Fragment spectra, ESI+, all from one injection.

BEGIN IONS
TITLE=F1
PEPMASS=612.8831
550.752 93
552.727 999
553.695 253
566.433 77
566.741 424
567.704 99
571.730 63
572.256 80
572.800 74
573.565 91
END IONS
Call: Reads as inorganic or metal-containing ion. tR 1128 s.

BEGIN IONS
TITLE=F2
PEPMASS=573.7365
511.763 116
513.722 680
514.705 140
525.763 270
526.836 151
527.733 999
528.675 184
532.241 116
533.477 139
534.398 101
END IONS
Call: Reads as inorganic or metal-containing ion. tR 1134 s.

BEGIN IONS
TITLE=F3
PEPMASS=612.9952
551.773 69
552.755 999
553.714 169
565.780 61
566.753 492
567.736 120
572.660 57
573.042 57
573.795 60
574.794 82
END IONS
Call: Reads as inorganic or metal-containing ion. tR 1136 s.

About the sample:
Organism or sample type: Fungi
Instrument: amaZon X
Preparation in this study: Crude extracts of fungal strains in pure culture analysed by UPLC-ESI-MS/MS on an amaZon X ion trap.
Setting: root endosphere isolate
Material: crude extract of pure fungal culture
Method: UPLC-ESI-MS/MS, amaZon X
Title: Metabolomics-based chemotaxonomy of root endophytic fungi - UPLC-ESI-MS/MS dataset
Tags: Endophytes, Fungi
